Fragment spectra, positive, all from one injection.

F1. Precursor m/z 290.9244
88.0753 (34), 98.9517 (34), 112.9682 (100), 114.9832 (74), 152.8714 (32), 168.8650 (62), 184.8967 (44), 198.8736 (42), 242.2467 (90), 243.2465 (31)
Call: Fragments with one fitting formula: 88.0753 C4H10NO+.

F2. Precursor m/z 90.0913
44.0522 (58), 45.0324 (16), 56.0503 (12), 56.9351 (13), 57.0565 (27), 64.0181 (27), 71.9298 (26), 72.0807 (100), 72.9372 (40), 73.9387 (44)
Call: Likely Dimethylethanolamine, CN(C)CCO (C4H11NO, [M+H]+). Some main peaks are unassigned, so the spectrum may be mixed.

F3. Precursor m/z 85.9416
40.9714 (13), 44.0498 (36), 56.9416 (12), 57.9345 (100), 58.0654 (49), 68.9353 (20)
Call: Unassigned.

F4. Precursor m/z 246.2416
51.9383 (4), 55.9357 (7), 57.0714 (10), 70.0640 (15, C4H8N+ (loss of C10H24O2)), 88.0746 (29, C4H10NO+ (loss of C10H22O)), 112.9584 (9), 171.8558 (4), 172.8597 (10), 202.2157 (20, C12H28NO+ (loss of C2H4O)), 246.2407 (100, C14H32NO2+ precursor)
Call: The ion is C14H32NO2+.
Chance of each structure: Myristic acid, CCCCCCCCCCCCCC(=O)O as [M+NH4]+: 30%; 2-[decyl(2-hydroxyethyl)amino]ethanol, CCCCCCCCCCN(CCO)CCO as [M+H]+: 20%; not listed: 50%

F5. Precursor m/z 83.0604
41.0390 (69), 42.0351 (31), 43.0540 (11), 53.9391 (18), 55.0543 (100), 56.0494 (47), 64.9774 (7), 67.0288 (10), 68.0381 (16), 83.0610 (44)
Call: The ion is C4H7N2+.

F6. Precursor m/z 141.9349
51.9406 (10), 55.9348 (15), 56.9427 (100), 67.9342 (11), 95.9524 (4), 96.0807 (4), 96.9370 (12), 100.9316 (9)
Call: Reads as inorganic or metal-containing ion.

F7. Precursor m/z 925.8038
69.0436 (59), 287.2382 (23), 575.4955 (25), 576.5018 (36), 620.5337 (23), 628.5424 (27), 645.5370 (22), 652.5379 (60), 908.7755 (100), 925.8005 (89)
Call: Losses from the precursor: NH3 to 908.7755. Fragments with one fitting formula: 69.0436 C3H5N2+.

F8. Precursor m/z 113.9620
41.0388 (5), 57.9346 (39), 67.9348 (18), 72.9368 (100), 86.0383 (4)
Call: Reads as inorganic or metal-containing ion.

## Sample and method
Organism: Homo sapiens
Mass spectrometer: 6545 Q-TOF LC/MS
Dataset: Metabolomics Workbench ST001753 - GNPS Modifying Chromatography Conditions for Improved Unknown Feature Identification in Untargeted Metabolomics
Tags: GNPS
MassIVE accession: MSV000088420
